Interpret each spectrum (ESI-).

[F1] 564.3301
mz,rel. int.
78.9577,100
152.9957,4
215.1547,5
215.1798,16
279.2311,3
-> Likely formula C27H52NO9P ([M-H]-, ion C27H51NO9P-).

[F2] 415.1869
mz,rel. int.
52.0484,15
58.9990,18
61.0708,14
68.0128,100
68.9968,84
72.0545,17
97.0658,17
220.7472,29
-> Ion formula C22H27N2O6-; adduct and structure open. A better scan would help confirm this.

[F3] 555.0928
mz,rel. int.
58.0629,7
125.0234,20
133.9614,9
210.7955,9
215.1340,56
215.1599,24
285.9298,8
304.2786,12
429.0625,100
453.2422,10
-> Ion formula C30H19O11-; adduct and structure open.

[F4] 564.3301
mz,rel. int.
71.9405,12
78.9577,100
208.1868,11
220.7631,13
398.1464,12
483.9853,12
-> Ion formula probably C27H51NO9P-. A better scan would help confirm this.

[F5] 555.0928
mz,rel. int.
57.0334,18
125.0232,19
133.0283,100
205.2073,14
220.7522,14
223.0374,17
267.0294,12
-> Ion formula C30H19O11-; adduct and structure open.

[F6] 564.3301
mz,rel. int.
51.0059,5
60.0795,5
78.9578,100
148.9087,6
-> Ion formula probably C27H51NO9P-. A better scan would help confirm this.

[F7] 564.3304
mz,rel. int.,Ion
78.9573,9,
98.1283,8,
220.7593,14,
279.2321,100,C18H31O2-
299.8037,6,
361.2840,7,
499.3348,8,
-> Probably LPC 18:2, C26H50NO7P, as [M+HCOO]-.

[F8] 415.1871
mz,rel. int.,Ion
68.0129,22,
68.9969,89,
149.0209,21,C3H5N2O5-
153.0666,24,C7H9N2O2-
216.0175,45,
216.0414,46,
230.1882,23,
243.1383,44,C16H19O2-
262.0350,20,C12H8NO6-
304.2798,26,
370.0501,21,
371.1981,100,C21H27N2O4- loss of CO2
-> Likely formula C22H28N2O6 ([M-H]-, ion C22H27N2O6-).
Candidates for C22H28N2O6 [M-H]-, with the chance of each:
46% CC1C=CC2CCCCC2C1c1cc(NC(CCC(N)=O)C(=O)O)c(C=O)c(=O)o1
54% other

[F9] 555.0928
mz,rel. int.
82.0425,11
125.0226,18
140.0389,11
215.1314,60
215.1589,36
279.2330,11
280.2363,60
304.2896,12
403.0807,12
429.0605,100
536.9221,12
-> [M-H]- of C30H20O11; probably Fukugetin, O=C1c2c(O)cc(O)cc2OC(c2ccc(O)cc2)C1c1c(O)cc(O)c2c(=O)cc(-c3ccc(O)c(O)c3)oc12 or a near isomer. Some main peaks are unassigned, so the spectrum may be mixed.

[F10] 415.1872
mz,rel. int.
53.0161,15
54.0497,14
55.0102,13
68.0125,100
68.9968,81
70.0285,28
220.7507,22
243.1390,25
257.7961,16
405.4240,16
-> Ion formula probably C22H27N2O6-.

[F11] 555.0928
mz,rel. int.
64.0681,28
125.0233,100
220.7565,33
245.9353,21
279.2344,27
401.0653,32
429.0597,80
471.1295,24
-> Ion formula C30H19O11-; adduct and structure open.

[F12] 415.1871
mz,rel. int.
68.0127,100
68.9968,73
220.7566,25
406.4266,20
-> Ion formula C22H27N2O6-; adduct and structure open. A better scan would help confirm this.

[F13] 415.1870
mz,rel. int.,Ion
68.0129,25,
68.9967,51,
243.1381,45,C16H19O2-
371.1967,100,C21H27N2O4- loss of CO2
410.2384,22,
-> [M-H]- of C22H28N2O6; best candidate, uncertain: CC1C=CC2CCCCC2C1c1cc(NC(CCC(N)=O)C(=O)O)c(C=O)c(=O)o1.
Candidates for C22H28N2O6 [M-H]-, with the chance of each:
69% CC1C=CC2CCCCC2C1c1cc(NC(CCC(N)=O)C(=O)O)c(C=O)c(=O)o1
31% other

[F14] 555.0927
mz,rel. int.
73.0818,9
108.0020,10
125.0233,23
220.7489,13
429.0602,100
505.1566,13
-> Ion formula C30H19O11-; adduct and structure open.

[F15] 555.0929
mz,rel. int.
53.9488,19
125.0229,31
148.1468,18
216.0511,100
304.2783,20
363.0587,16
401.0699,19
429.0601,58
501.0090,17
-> Ion formula probably C30H19O11-. Some main peaks are unassigned, so the spectrum may be mixed.

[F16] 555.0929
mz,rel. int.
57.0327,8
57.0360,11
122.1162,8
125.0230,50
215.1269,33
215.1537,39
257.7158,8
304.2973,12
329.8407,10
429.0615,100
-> Ion formula C30H19O11-; adduct and structure open.

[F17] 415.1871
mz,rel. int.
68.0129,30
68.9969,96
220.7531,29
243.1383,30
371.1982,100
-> [M-H]- of C22H28N2O6; best candidate, uncertain: CC1C=CC2CCCCC2C1c1cc(NC(CCC(N)=O)C(=O)O)c(C=O)c(=O)o1.

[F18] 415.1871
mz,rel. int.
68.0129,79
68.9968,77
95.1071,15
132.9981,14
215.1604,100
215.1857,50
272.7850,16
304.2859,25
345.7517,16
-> Ion formula C22H27N2O6-; adduct and structure open. A better scan would help confirm this. Some main peaks are unassigned, so the spectrum may be mixed.

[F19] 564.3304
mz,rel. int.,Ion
162.1247,5,
215.1671,34,C15H21N-•
224.0684,7,C7H15NO5P-
279.2325,100,C18H31O2-
319.3867,5,
501.6592,4,
537.8231,4,
-> Tentatively the lipid LPC 18:2 (C26H50NO7P, [M+HCOO]-).

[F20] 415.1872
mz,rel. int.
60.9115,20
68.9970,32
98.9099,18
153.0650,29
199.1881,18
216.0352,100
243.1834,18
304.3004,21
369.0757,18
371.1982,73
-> Ion formula probably C22H27N2O6-. A better scan would help confirm this. Some main peaks are unassigned, so the spectrum may be mixed.

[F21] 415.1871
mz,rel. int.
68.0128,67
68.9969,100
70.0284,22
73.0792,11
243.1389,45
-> Ion formula probably C22H27N2O6-.

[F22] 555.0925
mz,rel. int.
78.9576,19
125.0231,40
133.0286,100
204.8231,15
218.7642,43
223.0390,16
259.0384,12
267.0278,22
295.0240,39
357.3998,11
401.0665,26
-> Likely formula C30H20O11 ([M-H]-, ion C30H19O11-).
